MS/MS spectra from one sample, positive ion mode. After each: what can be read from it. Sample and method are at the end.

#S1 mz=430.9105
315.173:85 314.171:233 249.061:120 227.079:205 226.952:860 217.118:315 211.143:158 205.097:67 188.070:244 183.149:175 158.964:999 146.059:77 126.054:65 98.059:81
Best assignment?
Likely inorganic or metal-containing ion. This scan alone may not settle the call. RT 93 s.

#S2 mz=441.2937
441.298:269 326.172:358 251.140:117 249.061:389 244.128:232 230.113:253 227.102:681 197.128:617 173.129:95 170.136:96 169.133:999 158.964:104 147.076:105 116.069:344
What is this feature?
Small ions: 116.069 C5H10NO2+. Candidate ion formulas, none certain: C23H41N2O6+ 0.18. RT 93 s.

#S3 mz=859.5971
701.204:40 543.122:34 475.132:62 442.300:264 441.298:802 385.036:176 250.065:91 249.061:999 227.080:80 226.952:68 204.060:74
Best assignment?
Tentative composition C52H84NaO8+. This scan alone may not settle the call. RT 94 s.
Fragment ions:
249.061 C9H13O8+
Possible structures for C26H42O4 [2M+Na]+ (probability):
Diisononyl phthalate, CC(C)CCCCCCOC(=O)c1ccccc1C(=O)OCCCCCCC(C)C: 21%
bis(2,4-dimethylheptyl) benzene-1,2-dicarboxylate, CCCC(C)CC(C)COC(=O)c1ccccc1C(=O)OCC(C)CC(C)CCC: 8%
Bis(3,5,5-trimethylhexyl) phthalate, CC(CCOC(=O)c1ccccc1C(=O)OCCC(C)CC(C)(C)C)CC(C)(C)C: 7%
Dinonyl phthalate, CCCCCCCCCOC(=O)c1ccccc1C(=O)OCCCCCCCCC: 4%
bis(2,6-dimethylheptyl) benzene-1,2-dicarboxylate, CC(C)CCCC(C)COC(=O)c1ccccc1C(=O)OCC(C)CCCC(C)C: 3%
something else: 57%

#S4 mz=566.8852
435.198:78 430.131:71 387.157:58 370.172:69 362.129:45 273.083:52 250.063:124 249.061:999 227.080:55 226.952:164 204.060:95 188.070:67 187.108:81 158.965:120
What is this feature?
Likely inorganic or metal-containing ion. This scan alone may not settle the call. RT 95 s.

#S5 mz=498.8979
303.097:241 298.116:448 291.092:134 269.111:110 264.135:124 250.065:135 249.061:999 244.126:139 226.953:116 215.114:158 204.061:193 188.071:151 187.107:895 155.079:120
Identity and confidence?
Likely inorganic or metal-containing ion. This scan alone may not settle the call. RT 95 s.

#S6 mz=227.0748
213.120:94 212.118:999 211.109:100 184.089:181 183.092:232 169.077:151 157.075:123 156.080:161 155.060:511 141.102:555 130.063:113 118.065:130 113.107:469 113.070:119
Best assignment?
Ion formula C11H12N2NaO2+; adduct and structure open. Another ion of the same compound would help confirm this. Much of the strong signal is not assigned to this ion. RT 98 s.

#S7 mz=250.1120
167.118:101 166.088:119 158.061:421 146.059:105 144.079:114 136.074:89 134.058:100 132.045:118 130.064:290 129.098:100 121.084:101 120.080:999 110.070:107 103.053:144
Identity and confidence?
No annotation. RT 99 s.

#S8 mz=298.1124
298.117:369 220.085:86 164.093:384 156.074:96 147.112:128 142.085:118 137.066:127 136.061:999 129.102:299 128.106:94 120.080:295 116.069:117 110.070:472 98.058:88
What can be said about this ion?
Tentative composition C11H16N5O5+. Class: Purine nucleosides. This scan alone may not settle the call. RT 103 s.
Fragment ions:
156.074 C6H10N3O2+ (loss of C5H6N2O3)
142.085 C7H12NO2+ (loss of C4H4N4O3)
136.061 C5H6N5+ (loss of C6H10O5)
129.102 C6H13N2O+ (loss of C5H3N3O4)
128.106 C7H14NO+ (loss of C4H2N4O4)
110.070 C5H8N3+ (loss of C6H8N2O5)

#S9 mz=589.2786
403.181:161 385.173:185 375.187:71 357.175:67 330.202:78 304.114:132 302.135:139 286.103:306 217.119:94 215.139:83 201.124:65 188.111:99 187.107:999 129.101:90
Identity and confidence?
Ion C24H41N6O11+, likely [M+H]+ of C24H40N6O11; structure open. RT 106 s.
Fragment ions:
215.139 C10H19N2O3+
187.107 C8H15N2O3+
129.101 C6H13N2O+

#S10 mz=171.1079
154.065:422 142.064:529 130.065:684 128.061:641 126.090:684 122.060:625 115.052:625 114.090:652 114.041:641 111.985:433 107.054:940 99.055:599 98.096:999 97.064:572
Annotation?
Small ions: 98.096 C6H12N+. RT 109 s.

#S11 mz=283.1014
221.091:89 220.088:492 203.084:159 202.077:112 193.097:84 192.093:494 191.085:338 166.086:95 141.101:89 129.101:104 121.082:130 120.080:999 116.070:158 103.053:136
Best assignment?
Tentative composition C14H16N2NaO3+. Another ion of the same compound would help confirm this. RT 110 s.

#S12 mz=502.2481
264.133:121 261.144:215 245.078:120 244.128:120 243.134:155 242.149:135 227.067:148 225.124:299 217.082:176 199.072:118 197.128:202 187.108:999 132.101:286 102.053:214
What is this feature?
Tentative composition C21H36N5O9+. This scan alone may not settle the call. RT 115 s.
Fragment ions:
264.133 C13H18N3O3+
244.128 C10H18N3O4+
242.149 C11H20N3O3+
197.128 C10H17N2O2+
187.108 C8H15N2O3+
132.101 C6H14NO2+
102.053 C4H8NO2+

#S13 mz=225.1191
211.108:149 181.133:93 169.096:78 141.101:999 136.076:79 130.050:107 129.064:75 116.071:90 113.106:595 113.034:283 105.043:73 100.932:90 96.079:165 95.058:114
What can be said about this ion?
Tentative composition C11H17N2O3+. This scan alone may not settle the call. RT 119 s.
Fragment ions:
211.108 C10H15N2O3+ (loss of CH2)
181.133 C10H17N2O+ (loss of CO2)
169.096 C8H13N2O2+ (loss of C3H4O)
141.101 C7H13N2O+ (loss of C4H4O2)
136.076 C8H10NO+ (loss of C3H7NO2)
130.050 C5H8NO3+ (loss of C6H9N)
129.064 C5H9N2O2+ (loss of C6H8O)
116.071 C5H10NO2+ (loss of C6H7NO)
113.106 C6H13N2+ (loss of C5H4O3)
113.034 C4H5N2O2+ (loss of C7H12O)
105.043 C6H5N2+ (loss of C5H12O3)
96.079 C6H10N+ (loss of C5H7NO3)
95.058 C5H7N2+ (loss of C6H10O3)

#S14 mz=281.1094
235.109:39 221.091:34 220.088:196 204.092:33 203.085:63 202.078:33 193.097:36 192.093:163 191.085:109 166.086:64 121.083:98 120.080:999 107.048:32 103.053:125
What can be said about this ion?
Ion C13H17N2O5+, likely [M+H]+ of C13H16N2O5; structure open. This scan alone may not settle the call. RT 121 s.
Fragment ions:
166.086 C9H12NO2+ (loss of C4H5NO3)
103.053 C8H7+ (loss of C5H10N2O5)

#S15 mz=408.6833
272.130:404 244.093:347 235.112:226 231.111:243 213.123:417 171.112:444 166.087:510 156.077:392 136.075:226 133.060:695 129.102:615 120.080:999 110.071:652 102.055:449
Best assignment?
Small ions: 102.055 C4H8NO2+. RT 123 s.

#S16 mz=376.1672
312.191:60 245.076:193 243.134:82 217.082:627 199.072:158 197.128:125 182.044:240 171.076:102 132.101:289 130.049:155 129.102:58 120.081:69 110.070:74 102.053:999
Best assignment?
Ion C15H26N3O8+, likely [M+H]+ of C15H25N3O8; structure open. RT 130 s.
Fragment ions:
245.076 C9H13N2O6+ (loss of C6H13NO2)
243.134 C11H19N2O4+ (loss of C4H7NO4)
197.128 C10H17N2O2+ (loss of C5H9NO6)
182.044 C8H8NO4+ (loss of C7H18N2O4)
171.076 C7H11N2O3+
132.101 C6H14NO2+
130.049 C5H8NO3+
129.102 C6H13N2O+
110.070 C5H8N3+
102.053 C4H8NO2+
Possible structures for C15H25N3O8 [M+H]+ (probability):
Asp-Glu-Ile, CCC(C)C(NC(=O)C(CCC(=O)O)NC(=O)C(N)CC(=O)O)C(=O)O: 7%
Asp-Glu-Leu, CC(C)CC(NC(=O)C(CCC(=O)O)NC(=O)C(N)CC(=O)O)C(=O)O: 6%
something else: 87%

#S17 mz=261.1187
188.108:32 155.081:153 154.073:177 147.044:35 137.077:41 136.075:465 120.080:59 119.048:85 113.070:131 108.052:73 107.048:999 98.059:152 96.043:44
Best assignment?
Likely cyclo(tyrosyl-prolyl), O=C1NC(Cc2ccc(O)cc2)C(=O)N2CCCC12 or a close isomer (C14H16N2O3, [M+H]+). RT 133 s.
Fragment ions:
155.081 C7H11N2O2+ (loss of C7H6O)
136.075 C8H10NO+ (loss of C6H7NO2)
119.048 C8H7O+ (loss of C6H10N2O2)
113.070 C5H9N2O+ (loss of C9H8O2)
107.048 C7H7O+ (loss of C7H10N2O2)
98.059 C5H8NO+ (loss of C9H9NO2)
96.043 C5H6NO+ (loss of C9H11NO2)
Possible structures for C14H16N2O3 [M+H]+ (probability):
cyclo(tyrosyl-prolyl), O=C1NC(Cc2ccc(O)cc2)C(=O)N2CCCC12: 87%
O=C1NC2CCCN(C2=O)C1Cc1ccc(O)cc1: 4%
something else: 9%

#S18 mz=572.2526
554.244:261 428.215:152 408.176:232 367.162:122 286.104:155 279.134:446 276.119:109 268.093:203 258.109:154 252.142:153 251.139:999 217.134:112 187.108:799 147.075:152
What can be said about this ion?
Precursor loses H2O to 554.244. RT 140 s.

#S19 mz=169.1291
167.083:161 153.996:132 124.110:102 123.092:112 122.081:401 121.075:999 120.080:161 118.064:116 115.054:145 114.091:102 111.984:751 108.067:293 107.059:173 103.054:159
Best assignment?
No annotation. RT 143 s.

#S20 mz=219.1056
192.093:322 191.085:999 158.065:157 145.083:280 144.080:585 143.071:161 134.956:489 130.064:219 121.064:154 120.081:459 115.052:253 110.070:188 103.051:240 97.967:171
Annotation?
No confident match or formula. RT 143 s.

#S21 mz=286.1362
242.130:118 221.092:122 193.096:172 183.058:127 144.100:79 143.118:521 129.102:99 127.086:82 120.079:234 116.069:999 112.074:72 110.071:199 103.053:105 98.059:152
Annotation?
Small ions: 116.069 C5H10NO2+. RT 144 s.

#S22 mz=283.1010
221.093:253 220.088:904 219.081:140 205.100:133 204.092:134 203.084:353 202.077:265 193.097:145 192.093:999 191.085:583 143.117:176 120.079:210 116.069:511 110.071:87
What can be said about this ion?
Ion formula C14H16N2NaO3+; adduct and structure open. Another ion of the same compound would help confirm this. RT 146 s.

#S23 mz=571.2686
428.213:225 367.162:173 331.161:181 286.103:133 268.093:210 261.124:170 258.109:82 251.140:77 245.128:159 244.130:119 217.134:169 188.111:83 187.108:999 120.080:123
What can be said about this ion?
Tentative composition C24H39N6O10+. This scan alone may not settle the call. RT 148 s.
Fragment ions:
217.134 C13H17N2O+
187.108 C8H15N2O3+

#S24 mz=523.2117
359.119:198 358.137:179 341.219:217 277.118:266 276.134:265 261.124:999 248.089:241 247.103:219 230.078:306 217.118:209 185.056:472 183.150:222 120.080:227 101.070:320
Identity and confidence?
Ion C22H31N6O9+, likely [M+H]+ of C22H30N6O9; structure open. RT 150 s.
Fragment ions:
183.150 C10H19N2O+
101.070 C4H9N2O+
Possible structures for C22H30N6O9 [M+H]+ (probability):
NC(=O)CCC(NC(=O)C(CC(=O)O)NC(=O)C(N)CC(N)=O)C(=O)NC(Cc1ccccc1)C(=O)O (in silico): 15%
something else: 85%

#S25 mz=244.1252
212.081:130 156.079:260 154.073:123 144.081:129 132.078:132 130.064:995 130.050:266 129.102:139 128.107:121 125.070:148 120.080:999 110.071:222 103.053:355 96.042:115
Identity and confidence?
No confident match or formula. RT 152 s.

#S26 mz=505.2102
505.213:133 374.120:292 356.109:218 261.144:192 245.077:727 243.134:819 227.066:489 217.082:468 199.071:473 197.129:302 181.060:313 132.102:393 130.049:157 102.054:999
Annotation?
Tentative composition C20H33N4O11+. RT 162 s.
Fragment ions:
505.213 C20H33N4O11+ (precursor)
243.134 C11H19N2O4+
217.082 C8H13N2O5+
199.071 C8H11N2O4+
197.129 C10H17N2O2+
181.060 C8H9N2O3+
132.102 C6H14NO2+
130.049 C5H8NO3+
102.054 C4H8NO2+

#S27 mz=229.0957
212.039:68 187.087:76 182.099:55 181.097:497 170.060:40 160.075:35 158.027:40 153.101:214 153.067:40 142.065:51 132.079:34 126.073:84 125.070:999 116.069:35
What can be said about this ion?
[M+H]+ of C10H16N2O2S; a weak lead is cyclo(methionylpropyl), CSCCC1NC(=O)C2CCCN2C1=O or something close to it. RT 170 s.
Fragment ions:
187.087 C8H15N2OS+ (loss of C2H2O)
181.097 C9H13N2O2+ (loss of CH4S)
153.101 C8H13N2O+ (loss of C2H4OS)
142.065 C10H8N+ (loss of H9NO2S)
125.070 C6H9N2O+ (loss of C4H8OS)
Possible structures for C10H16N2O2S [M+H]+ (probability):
cyclo(methionylpropyl), CSCCC1NC(=O)C2CCCN2C1=O: 53%
something else: 47%

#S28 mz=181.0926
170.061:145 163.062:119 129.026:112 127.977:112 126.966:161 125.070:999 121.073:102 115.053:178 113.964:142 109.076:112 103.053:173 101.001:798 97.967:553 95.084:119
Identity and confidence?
Precursor loses C2H4O2 to 121.073. RT 172 s.

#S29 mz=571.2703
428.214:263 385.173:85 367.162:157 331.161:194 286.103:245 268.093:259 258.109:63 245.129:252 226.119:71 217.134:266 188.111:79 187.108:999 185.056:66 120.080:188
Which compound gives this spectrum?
Ion C24H39N6O10+, likely [M+H]+ of C24H38N6O10; structure open. This scan alone may not settle the call. RT 191 s.
Fragment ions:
217.134 C13H17N2O+
187.108 C8H15N2O3+

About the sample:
Sample origin: Photorhabdus or Xenorhabdus
MS platform: impact
Preparation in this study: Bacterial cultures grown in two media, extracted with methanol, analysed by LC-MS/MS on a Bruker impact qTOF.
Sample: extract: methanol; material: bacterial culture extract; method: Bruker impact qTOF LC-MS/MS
Project: PhotoXeno Thai screen
MassIVE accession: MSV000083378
